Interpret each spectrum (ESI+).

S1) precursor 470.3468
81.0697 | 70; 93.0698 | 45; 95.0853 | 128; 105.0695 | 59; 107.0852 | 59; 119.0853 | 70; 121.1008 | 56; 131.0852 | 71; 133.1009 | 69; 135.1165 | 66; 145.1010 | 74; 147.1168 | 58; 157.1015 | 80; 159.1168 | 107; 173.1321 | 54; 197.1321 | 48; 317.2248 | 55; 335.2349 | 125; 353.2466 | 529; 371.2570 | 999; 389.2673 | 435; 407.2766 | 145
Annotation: C26H48NO6+; most likely C26H44O6 as [M+NH4]+. No structure assigned. Likely class: Steroids and steroid derivatives. Elutes at 324 s.
Peak assignments: 389.2673: C24H37O4+ (loss of C2H11NO2); 371.2570: C24H35O3+ (loss of C2H13NO3); 353.2466: C24H33O2+; 197.1321: C15H17+; 173.1321: C13H17+; 159.1168: C12H15+; 157.1015: C12H13+; 147.1168: C11H15+; 145.1010: C11H13+; 135.1165: C10H15+; 133.1009: C10H13+; 131.0852: C10H11+; 121.1008: C9H13+; 119.0853: C9H11+; 107.0852: C8H11+; 105.0695: C8H9+; 95.0853: C7H11+; 93.0698: C7H9+; 81.0697: C6H9+

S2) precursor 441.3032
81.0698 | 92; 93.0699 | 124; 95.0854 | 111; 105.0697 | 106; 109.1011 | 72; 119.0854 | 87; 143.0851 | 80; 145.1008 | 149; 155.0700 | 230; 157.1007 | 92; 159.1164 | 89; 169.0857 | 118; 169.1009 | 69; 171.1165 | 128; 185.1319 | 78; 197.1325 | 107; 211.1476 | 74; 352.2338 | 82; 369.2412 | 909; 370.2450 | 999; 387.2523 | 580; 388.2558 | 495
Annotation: C24H42NO6+; most likely C24H38O6 as [M+NH4]+. No structure assigned. Likely class: Steroids and steroid derivatives. The selected precursor is its M+1 isotope peak. Elutes at 322 s.

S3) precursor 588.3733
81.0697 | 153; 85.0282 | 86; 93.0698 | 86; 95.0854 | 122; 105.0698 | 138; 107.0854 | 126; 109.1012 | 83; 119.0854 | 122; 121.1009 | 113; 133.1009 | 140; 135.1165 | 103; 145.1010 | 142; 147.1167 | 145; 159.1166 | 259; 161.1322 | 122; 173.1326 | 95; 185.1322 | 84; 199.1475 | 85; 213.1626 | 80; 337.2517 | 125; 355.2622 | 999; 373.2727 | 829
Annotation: The ion is C30H54NO10+. Some main peaks are unassigned, so the spectrum may be mixed. Elutes at 315 s.

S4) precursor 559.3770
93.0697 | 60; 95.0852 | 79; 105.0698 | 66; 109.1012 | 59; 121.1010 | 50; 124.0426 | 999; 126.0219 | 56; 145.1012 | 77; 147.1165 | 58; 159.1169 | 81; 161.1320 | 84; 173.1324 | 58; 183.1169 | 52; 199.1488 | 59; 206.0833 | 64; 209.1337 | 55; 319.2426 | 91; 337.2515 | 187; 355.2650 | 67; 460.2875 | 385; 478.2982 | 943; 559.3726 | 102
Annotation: C29H55N2O6S+; most likely C29H51NO6S as [M+NH4]+. No structure assigned. Likely class: Steroids and steroid derivatives. Elutes at 319 s.
Peak assignments: 559.3726: precursor; 478.2982: C27H44NO4S+ (loss of C2H11NO2); 460.2875: C27H42NO3S+ (loss of C2H13NO3); 355.2650: C21H39O2S+; 337.2515: C16H37N2O3S+; 183.1169: C14H15+; 173.1324: C13H17+; 161.1320: C12H17+; 159.1169: C12H15+; 147.1165: C11H15+; 145.1012: C11H13+; 126.0219: C2H8NO3S+; 124.0426: C3H10NO2S+; 121.1010: C9H13+; 109.1012: C8H13+; 105.0698: C8H9+; 95.0852: C7H11+; 93.0697: C7H9+

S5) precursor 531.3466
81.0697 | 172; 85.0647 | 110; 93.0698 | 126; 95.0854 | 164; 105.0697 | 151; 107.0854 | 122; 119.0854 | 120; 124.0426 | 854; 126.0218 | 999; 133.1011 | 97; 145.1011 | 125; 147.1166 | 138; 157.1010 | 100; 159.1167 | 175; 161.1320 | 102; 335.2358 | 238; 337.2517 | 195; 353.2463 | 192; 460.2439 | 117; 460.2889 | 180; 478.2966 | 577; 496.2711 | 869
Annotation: [M+NH4]+ of C27H47NO6S; a weak lead is CC(CCC(=O)NCCS(C)(=O)=O)C1CCC2C3C(O)CC4CC(O)CCC4(C)C3CC(O)C12C or something close to it. Likely class: Steroids and steroid derivatives. Elutes at 320 s.
Peak assignments: 478.2966: C27H44NO4S+ (loss of 2 H2O + NH3); 460.2889: C27H42NO3S+ (loss of H9NO3); 161.1320: C12H17+; 159.1167: C12H15+; 157.1010: C12H13+; 147.1166: C11H15+; 145.1011: C11H13+; 133.1011: C10H13+; 126.0218: C2H8NO3S+; 124.0426: C3H10NO2S+; 119.0854: C9H11+; 107.0854: C8H11+; 105.0697: C8H9+; 95.0854: C7H11+; 93.0698: C7H9+; 85.0647: C5H9O+; 81.0697: C6H9+
Structure candidates for C27H47NO6S [M+NH4]+, most likely first: CC(CCC(=O)NCCS(C)(=O)=O)C1CCC2C3C(O)CC4CC(O)CCC4(C)C3CC(O)C12C 15%; CC(CCC(=O)NCCS(=O)(=O)O)C1CCC2C3C(CCC12C)C1(C)CCC(O)CC1CC3(C)O 7%; CC(CCC(=O)NCCS(C)(=O)=O)C1CCC2C3C(O)C(O)C4CC(O)CCC4(C)C3CCC12C (in silico) 4%; something else 74%

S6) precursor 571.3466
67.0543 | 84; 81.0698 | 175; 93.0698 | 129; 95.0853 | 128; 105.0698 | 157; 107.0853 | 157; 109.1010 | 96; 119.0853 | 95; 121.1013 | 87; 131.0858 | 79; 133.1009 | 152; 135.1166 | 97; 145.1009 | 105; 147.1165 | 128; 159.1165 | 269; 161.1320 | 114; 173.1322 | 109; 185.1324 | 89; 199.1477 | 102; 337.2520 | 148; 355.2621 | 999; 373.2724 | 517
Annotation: C30H51O10+; most likely C30H50O10 as [M+H]+. No structure assigned. Likely class: Steroids and steroid derivatives. Elutes at 317 s.
Peak assignments: 373.2724: C24H37O3+; 199.1477: C15H19+; 185.1324: C14H17+; 173.1322: C13H17+; 161.1320: C12H17+; 159.1165: C12H15+; 147.1165: C11H15+; 145.1009: C11H13+; 135.1166: C10H15+; 133.1009: C10H13+; 131.0858: C10H11+; 121.1013: C9H13+; 119.0853: C9H11+; 109.1010: C8H13+; 107.0853: C8H11+; 105.0698: C8H9+; 95.0853: C7H11+; 93.0698: C7H9+; 81.0698: C6H9+; 67.0543: C5H7+
Structure candidates for C30H50O10 [M+H]+, most likely first: CC(CCC(=O)O)C1CCC2C3C(O)C(O)C4CC(OC5OC(CO)C(O)C(O)C5O)CCC4(C)C3CCC12C 11%; CC(CCC(=O)O)C1CCC2C3C(O)C(OC4OC(CO)C(O)C(O)C4O)C4CC(O)CCC4(C)C3CCC12C (in silico) 8%; something else 81%

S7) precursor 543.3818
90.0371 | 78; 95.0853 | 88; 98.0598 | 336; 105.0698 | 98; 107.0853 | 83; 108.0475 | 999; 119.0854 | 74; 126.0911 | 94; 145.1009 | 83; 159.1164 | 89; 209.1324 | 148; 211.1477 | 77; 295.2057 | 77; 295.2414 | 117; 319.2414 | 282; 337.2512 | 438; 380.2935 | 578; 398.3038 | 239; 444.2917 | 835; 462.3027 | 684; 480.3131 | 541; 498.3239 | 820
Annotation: C29H55N2O5S+; most likely C29H51NO5S as [M+NH4]+. No structure assigned. Likely class: Steroids and steroid derivatives. Elutes at 334 s.
Peak assignments: 498.3239: C27H48NO5S+ (loss of C2H7N); 480.3131: C27H46NO4S+ (loss of C2H9NO); 462.3027: C27H44NO3S+ (loss of C2H11NO2); 444.2917: C27H42NO2S+ (loss of C2H13NO3); 398.3038: C26H40NO2+; 380.2935: C26H38NO+; 337.2512: C16H37N2O3S+; 319.2414: C16H35N2O2S+; 295.2414: C22H31+; 211.1477: C16H19+; 159.1164: C12H15+; 145.1009: C11H13+; 126.0911: C7H12NO+; 119.0854: C9H11+; 108.0475: C3H10NOS+; 107.0853: C8H11+; 105.0698: C8H9+; 98.0598: C5H8NO+; 95.0853: C7H11+; 90.0371: C3H8NS+

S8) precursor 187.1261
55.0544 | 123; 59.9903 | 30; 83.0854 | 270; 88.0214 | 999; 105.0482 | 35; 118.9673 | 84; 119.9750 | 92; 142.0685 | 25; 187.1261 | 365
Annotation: Likely 3-cyclohexyl-1,1-dimethylthiourea, CN(C)C(=S)NC1CCCCC1 (C9H18N2S, [M+H]+). Likely class: Thioureas. Elutes at 333 s.
Peak assignments: 187.1261: precursor; 88.0214: C3H6NS+ (loss of C6H13N); 83.0854: C6H11+ (*C1CCCCC1); 55.0544: C4H7+
Structure candidates for C9H18N2S [M+H]+, most likely first: 3-cyclohexyl-1,1-dimethylthiourea, CN(C)C(=S)NC1CCCCC1 74%; something else 26%

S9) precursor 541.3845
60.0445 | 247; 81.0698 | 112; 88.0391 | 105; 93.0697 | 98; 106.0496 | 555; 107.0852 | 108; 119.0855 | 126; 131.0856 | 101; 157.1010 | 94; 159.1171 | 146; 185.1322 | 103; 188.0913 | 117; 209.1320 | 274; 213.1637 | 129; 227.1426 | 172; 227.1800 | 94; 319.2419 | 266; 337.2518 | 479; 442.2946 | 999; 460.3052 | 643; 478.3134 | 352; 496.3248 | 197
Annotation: Best ion formula, uncertain: C29H53N2O7+. Another ion of the same compound would help confirm this. Elutes at 333 s.
Peak assignments: 496.3248: C27H46NO7+ (loss of C2H7N); 460.3052: C27H42NO5+ (loss of C2H11NO2); 442.2946: C27H40NO4+ (loss of C2H13NO3); 227.1800: C17H23+; 227.1426: C16H19O+; 213.1637: C16H21+; 209.1320: C16H17+; 188.0913: C8H14NO4+; 185.1322: C14H17+; 159.1171: C12H15+; 157.1010: C12H13+; 131.0856: C10H11+; 119.0855: C9H11+; 107.0852: C8H11+; 106.0496: C3H8NO3+; 93.0697: C7H9+; 88.0391: C3H6NO2+; 81.0698: C6H9+; 60.0445: C2H6NO+

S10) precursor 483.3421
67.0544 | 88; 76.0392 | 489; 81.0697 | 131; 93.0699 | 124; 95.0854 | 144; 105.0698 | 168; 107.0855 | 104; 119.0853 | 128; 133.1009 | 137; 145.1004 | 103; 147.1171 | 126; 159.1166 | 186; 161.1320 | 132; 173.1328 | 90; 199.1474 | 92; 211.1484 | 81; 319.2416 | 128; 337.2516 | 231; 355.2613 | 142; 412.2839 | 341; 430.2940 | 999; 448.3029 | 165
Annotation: Likely glycohyocholic acid, CC(CCC(=O)NCC(=O)O)C1CCC2C3C(O)C(O)C4CC(O)CCC4(C)C3CCC12C or a close isomer (C26H43NO6, [M+NH4]+). Likely class: Steroids and steroid derivatives. Elutes at 318 s.
Peak assignments: 430.2940: C26H40NO4+ (loss of 2 H2O + NH3); 412.2839: C26H38NO3+ (loss of H9NO3); 355.2613: C24H35O2+; 337.2516: C24H33O+; 319.2416: C24H31+; 211.1484: C16H19+; 199.1474: C15H19+; 173.1328: C13H17+; 161.1320: C12H17+; 159.1166: C12H15+; 147.1171: C11H15+; 145.1004: C11H13+; 133.1009: C10H13+; 119.0853: C9H11+; 107.0855: C8H11+; 105.0698: C8H9+; 95.0854: C7H11+; 93.0699: C7H9+; 81.0697: C6H9+; 76.0392: C2H6NO2+; 67.0544: C5H7+
Structure candidates for C26H43NO6 [M+NH4]+, most likely first: glycohyocholic acid, CC(CCC(=O)NCC(=O)O)C1CCC2C3C(O)C(O)C4CC(O)CCC4(C)C3CCC12C 43%; CC(CCC(=O)NCC(=O)O)C1CCC2C3(O)CCC4CC(O)CCC4(C)C3CC(O)C12C 6%; CC(CCC(=O)NCC(=O)O)C1CCC2C3CC(O)C4(O)CC(O)CCC4(C)C3CCC12C 5%; something else 46%

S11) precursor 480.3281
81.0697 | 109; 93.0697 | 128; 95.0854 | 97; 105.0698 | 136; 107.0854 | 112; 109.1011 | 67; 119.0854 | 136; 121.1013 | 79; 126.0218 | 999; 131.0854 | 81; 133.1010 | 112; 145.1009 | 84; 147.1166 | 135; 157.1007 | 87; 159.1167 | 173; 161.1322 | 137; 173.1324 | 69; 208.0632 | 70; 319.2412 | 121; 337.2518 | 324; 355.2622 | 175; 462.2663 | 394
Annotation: Best ion formula, uncertain: C27H46NO6+. Likely class: Steroids and steroid derivatives. Elutes at 324 s.
Peak assignments: 355.2622: C24H35O2+; 337.2518: C24H33O+; 319.2412: C24H31+; 173.1324: C13H17+; 161.1322: C12H17+; 159.1167: C12H15+; 157.1007: C12H13+; 147.1166: C11H15+; 145.1009: C11H13+; 133.1010: C10H13+; 131.0854: C10H11+; 121.1013: C9H13+; 119.0854: C9H11+; 109.1011: C8H13+; 107.0854: C8H11+; 105.0698: C8H9+; 95.0854: C7H11+; 93.0697: C7H9+; 81.0697: C6H9+

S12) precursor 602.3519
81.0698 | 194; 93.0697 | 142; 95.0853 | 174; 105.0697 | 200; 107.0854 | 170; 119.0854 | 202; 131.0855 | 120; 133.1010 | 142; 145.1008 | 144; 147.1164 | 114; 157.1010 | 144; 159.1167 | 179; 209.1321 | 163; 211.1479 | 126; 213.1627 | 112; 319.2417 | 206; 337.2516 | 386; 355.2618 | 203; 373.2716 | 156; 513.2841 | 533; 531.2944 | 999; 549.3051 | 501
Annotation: [M+NH4]+ of C30H48O11; a weak lead is choloyl-24-O-(beta-glucuronate), CC(CCC(=O)OC1OC(C(=O)O)C(O)C(O)C1O)C1CCC2C3C(O)CC4CC(O)CCC4(C)C3CC(O)C12C or something close to it. Likely class: Steroids and steroid derivatives. Elutes at 329 s.
Peak assignments: 549.3051: C30H45O9+ (loss of 2 H2O + NH3); 531.2944: C30H43O8+ (loss of H9NO3); 513.2841: C30H41O7+ (loss of H11NO4); 373.2716: C24H37O3+; 319.2417: C24H31+; 213.1627: C16H21+; 211.1479: C16H19+; 209.1321: C16H17+; 159.1167: C12H15+; 157.1010: C12H13+; 147.1164: C11H15+; 145.1008: C11H13+; 133.1010: C10H13+; 131.0855: C10H11+; 119.0854: C9H11+; 107.0854: C8H11+; 105.0697: C8H9+; 95.0853: C7H11+; 93.0697: C7H9+; 81.0698: C6H9+
Structure candidates for C30H48O11 [M+NH4]+, most likely first: choloyl-24-O-(beta-glucuronate), CC(CCC(=O)OC1OC(C(=O)O)C(O)C(O)C1O)C1CCC2C3C(O)CC4CC(O)CCC4(C)C3CC(O)C12C 16%; Cholic acid glucuronide, CC(CCC(=O)O)C1CCC2C3C(O)CC4CC(OC5OC(C(=O)O)C(O)C(O)C5O)CCC4(C)C3CC(O)C12C 5%; something else 79%

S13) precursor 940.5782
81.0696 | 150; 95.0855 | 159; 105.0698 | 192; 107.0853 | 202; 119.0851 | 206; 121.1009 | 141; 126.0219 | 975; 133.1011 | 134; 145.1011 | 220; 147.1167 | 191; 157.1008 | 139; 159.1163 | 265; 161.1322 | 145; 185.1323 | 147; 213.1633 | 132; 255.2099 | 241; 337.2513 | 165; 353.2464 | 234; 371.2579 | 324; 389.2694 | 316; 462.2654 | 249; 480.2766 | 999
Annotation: By mass alone: 161.1322 C12H17+, 159.1163 C12H15+, 157.1008 C12H13+, 147.1167 C11H15+, 145.1011 C11H13+, 133.1011 C10H13+, 121.1009 C9H13+, 119.0851 C9H11+, 107.0853 C8H11+, 105.0698 C8H9+, 95.0855 C7H11+, 81.0696 C6H9+. Elutes at 327 s.

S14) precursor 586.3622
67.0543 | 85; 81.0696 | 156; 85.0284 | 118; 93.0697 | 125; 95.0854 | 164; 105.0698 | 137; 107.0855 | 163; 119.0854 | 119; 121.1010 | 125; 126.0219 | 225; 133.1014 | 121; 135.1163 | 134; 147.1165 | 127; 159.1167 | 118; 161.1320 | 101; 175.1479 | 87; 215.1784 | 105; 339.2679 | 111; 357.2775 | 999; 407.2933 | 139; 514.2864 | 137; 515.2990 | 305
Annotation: By mass alone: 161.1320 C12H17+, 159.1167 C12H15+, 147.1165 C11H15+, 135.1163 C10H15+, 133.1014 C10H13+, 121.1010 C9H13+, 119.0854 C9H11+, 107.0855 C8H11+, 105.0698 C8H9+, 95.0854 C7H11+, 93.0697 C7H9+, 85.0284 C4H5O2+, 81.0696 C6H9+, 67.0543 C5H7+. Elutes at 334 s.

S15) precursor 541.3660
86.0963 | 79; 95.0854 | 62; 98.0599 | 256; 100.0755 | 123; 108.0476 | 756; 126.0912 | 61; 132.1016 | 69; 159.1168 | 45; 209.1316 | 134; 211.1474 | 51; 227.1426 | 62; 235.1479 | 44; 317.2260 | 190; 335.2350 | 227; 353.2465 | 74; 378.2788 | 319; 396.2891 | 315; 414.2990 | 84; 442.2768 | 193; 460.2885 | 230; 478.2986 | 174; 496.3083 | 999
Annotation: Losses from the precursor: C2H7N to 496.3083. Tentative formulas, best first: C29H53N2O5S+, score 0.57. If C29H53N2O5S+: main product ions: 496.3083 C27H46NO5S+, 478.2986 C27H44NO4S+, 460.2885 C27H42NO3S+, 442.2768 C27H40NO2S+, 414.2990 C26H40NO3+, 396.2891 C26H38NO2+, 378.2788 C26H36NO+, 353.2465 C16H37N2O4S+, 335.2350 C16H35N2O3S+, 317.2260 C16H33N2O2S+, 227.1426 C16H19O+, 211.1474 C16H19+, 159.1168 C12H15+, 132.1016 C6H14NO2+, 126.0912 C7H12NO+, 108.0476 C3H10NOS+, 100.0755 C5H10NO+, 98.0599 C5H8NO+, 95.0854 C7H11+, 86.0963 C5H12N+. Elutes at 329 s.

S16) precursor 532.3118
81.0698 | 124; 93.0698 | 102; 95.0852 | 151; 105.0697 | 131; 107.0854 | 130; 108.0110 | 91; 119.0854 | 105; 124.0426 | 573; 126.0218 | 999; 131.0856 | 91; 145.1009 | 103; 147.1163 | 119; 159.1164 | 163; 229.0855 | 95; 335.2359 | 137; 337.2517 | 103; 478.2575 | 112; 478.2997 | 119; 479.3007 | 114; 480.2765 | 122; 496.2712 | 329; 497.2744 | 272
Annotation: C26H47N2O7S+; most likely C26H43NO7S as [M+NH4]+. No structure assigned. Likely class: Steroids and steroid derivatives. The selected precursor is its M+1 isotope peak. Elutes at 321 s.

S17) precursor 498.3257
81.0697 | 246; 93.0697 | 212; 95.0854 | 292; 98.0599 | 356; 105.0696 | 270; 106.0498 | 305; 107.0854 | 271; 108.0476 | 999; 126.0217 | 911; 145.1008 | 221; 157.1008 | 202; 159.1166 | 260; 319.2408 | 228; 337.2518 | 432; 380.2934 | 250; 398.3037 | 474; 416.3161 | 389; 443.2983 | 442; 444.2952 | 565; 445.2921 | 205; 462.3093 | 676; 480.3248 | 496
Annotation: C27H48NO5S+; most likely C27H47NO5S as [M+H]+. No structure assigned. Elutes at 331 s.
Peak assignments: 416.3161: C26H42NO3+ (loss of CH6O2S); 398.3037: C26H40NO2+; 380.2934: C26H38NO+; 337.2518: C24H33O+; 319.2408: C24H31+; 159.1166: C12H15+; 157.1008: C12H13+; 145.1008: C11H13+; 126.0217: C2H8NO3S+; 108.0476: C3H10NOS+; 107.0854: C8H11+; 106.0498: C3H8NO3+; 105.0696: C8H9+; 98.0599: C5H8NO+; 95.0854: C7H11+; 93.0697: C7H9+; 81.0697: C6H9+
Structure candidates for C27H47NO5S [M+H]+, most likely first: CC(CCC(=O)NCCS(C)=O)C1CCC2C3C(O)C(O)C4CC(O)CCC4(C)C3CCC12C (in silico) 17%; CC(CCC(=O)NCCS(C)=O)C1CCC2C3C(O)CC4CC(O)CCC4(C)C3CC(O)C12C 5%; something else 78%

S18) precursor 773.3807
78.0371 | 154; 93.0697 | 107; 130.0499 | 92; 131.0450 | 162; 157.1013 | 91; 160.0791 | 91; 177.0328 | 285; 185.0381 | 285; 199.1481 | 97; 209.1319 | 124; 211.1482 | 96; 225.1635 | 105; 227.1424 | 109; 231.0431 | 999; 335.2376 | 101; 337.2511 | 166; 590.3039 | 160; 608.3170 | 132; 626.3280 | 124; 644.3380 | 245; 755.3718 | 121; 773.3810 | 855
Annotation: Losses from the precursor: H2O to 755.3718, C5H7NO3 to 644.3380. By mass alone: 157.1013 C12H13+, 130.0499 C5H8NO3+, 93.0697 C7H9+. Elutes at 319 s.

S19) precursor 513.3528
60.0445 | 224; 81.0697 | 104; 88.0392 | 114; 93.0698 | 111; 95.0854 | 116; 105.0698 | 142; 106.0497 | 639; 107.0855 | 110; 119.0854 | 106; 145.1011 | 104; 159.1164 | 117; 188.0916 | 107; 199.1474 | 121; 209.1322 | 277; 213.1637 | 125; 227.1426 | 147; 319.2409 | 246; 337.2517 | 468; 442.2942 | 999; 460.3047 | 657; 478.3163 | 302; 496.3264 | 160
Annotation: Likely Ser-CA, CC(CCC(=O)NC(CO)C(=O)O)C1CCC2C3C(O)CC4CC(O)CCC4(C)C3CC(O)C12C (C27H45NO7, [M+NH4]+). Likely class: Steroids and steroid derivatives. Elutes at 332 s.
Peak assignments: 496.3264: C27H46NO7+ (loss of NH3); 478.3163: C27H44NO6+ (loss of H2O + NH3); 460.3047: C27H42NO5+ (loss of 2 H2O + NH3); 442.2942: C27H40NO4+ (loss of H9NO3); 337.2517: C24H33O+; 319.2409: C24H31+; 227.1426: C16H19O+; 213.1637: C16H21+; 209.1322: C16H17+; 199.1474: C15H19+; 188.0916: C8H14NO4+ (*C(C)CCC(=O)NC(CO)C(=O)O); 159.1164: C12H15+; 145.1011: C11H13+; 119.0854: C9H11+; 107.0855: C8H11+; 106.0497: C3H8NO3+; 105.0698: C8H9+; 95.0854: C7H11+; 93.0698: C7H9+; 88.0392: C3H6NO2+; 81.0697: C6H9+; 60.0445: C2H6NO+
Structure candidates for C27H45NO7 [M+NH4]+, most likely first: Ser-CA, CC(CCC(=O)NC(CO)C(=O)O)C1CCC2C3C(O)CC4CC(O)CCC4(C)C3CC(O)C12C 72%; something else 28%

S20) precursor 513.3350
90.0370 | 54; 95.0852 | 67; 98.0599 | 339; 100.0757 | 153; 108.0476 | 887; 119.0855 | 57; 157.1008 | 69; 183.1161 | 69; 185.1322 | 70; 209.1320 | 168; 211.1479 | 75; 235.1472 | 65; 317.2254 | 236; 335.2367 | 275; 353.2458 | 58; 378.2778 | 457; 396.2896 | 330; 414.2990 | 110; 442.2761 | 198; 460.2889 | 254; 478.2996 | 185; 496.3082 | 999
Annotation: Likely CC(CCC(=O)NCCS(C)=O)C1CCC2C3C(=O)CC4CC(O)CCC4(C)C3CC(O)C12C (C27H45NO5S, [M+NH4]+). Likely class: Steroids and steroid derivatives. Elutes at 329 s.
Peak assignments: 496.3082: C27H46NO5S+ (loss of NH3); 478.2996: C27H44NO4S+ (loss of H2O + NH3); 460.2889: C27H42NO3S+ (loss of 2 H2O + NH3); 442.2761: C27H40NO2S+ (loss of H9NO3); 414.2990: C26H40NO3+ (loss of CH9NO2S); 396.2896: C26H38NO2+; 378.2778: C26H36NO+; 211.1479: C16H19+; 185.1322: C14H17+; 183.1161: C14H15+; 157.1008: C12H13+; 119.0855: C9H11+; 108.0476: C3H10NOS+; 100.0757: C5H10NO+; 98.0599: C5H8NO+; 95.0852: C7H11+; 90.0370: C3H8NS+
Structure candidates for C27H45NO5S [M+NH4]+, most likely first: CC(CCC(=O)NCCS(C)=O)C1CCC2C3C(=O)CC4CC(O)CCC4(C)C3CC(O)C12C 72%; something else 28%

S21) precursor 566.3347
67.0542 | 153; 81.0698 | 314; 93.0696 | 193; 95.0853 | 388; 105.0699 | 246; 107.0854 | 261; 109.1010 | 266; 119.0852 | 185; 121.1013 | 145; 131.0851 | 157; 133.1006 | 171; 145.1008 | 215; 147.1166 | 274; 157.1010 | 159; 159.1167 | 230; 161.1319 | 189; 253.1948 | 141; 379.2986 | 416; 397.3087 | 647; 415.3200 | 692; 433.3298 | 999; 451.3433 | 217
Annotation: C27H52NO9S+; most likely C27H48O9S as [M+NH4]+. No structure assigned. Likely class: Steroids and steroid derivatives. Elutes at 319 s.
Peak assignments: 451.3433: C24H51O5S+; 253.1948: C19H25+; 161.1319: C12H17+; 159.1167: C12H15+; 157.1010: C12H13+; 147.1166: C11H15+; 145.1008: C11H13+; 133.1006: C10H13+; 131.0851: C10H11+; 121.1013: C9H13+; 119.0852: C9H11+; 109.1010: C8H13+; 107.0854: C8H11+; 105.0699: C8H9+; 95.0853: C7H11+; 93.0696: C7H9+; 81.0698: C6H9+; 67.0542: C5H7+
Structure candidates for C27H48O9S [M+NH4]+, most likely first: 5beta-scymnol sulfate, CC(CCC(O)C(CO)COS(=O)(=O)O)C1CCC2C3C(O)CC4CC(O)CCC4(C)C3CC(O)C12C 47%; CC(CO)C(CCC(C)C1CCC2C3C(O)CC4CC(O)C(O)CC4(C)C3CC(O)C12C)OS(=O)(=O)O 6%; something else 47%

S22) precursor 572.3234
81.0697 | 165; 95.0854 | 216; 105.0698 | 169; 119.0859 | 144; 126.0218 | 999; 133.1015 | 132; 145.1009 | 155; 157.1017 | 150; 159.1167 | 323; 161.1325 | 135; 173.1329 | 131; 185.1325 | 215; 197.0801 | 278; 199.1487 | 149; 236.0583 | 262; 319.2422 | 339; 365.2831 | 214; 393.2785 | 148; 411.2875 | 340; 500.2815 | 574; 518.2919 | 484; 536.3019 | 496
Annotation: Best ion formula, uncertain: C29H50NO8S+. Likely class: Steroids and steroid derivatives. Elutes at 326 s.
Peak assignments: 536.3019: C29H46NO6S+ (loss of 2 H2O); 518.2919: C29H44NO5S+ (loss of 3 H2O); 500.2815: C29H42NO4S+ (loss of H8O4); 411.2875: C27H39O3+; 393.2785: C27H37O2+; 365.2831: C26H37O+; 236.0583: C8H14NO5S+; 199.1487: C15H19+; 197.0801: C10H13O4+; 185.1325: C14H17+; 173.1329: C13H17+; 161.1325: C12H17+; 159.1167: C12H15+; 157.1017: C12H13+; 145.1009: C11H13+; 133.1015: C10H13+; 126.0218: C2H8NO3S+; 119.0859: C9H11+; 105.0698: C8H9+; 95.0854: C7H11+; 81.0697: C6H9+

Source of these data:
Species: Mus musculus
Mass spectrometer: Q Exactive
Preparation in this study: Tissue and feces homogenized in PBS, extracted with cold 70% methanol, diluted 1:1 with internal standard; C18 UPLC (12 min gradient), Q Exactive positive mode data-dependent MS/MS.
Genotype: Baat knockout
Extract: 70% methanol
Material: gallbladder
Dataset: BAAT knockout mouse metabolome
Keywords: Mouse, bile acid, BAAT
Repository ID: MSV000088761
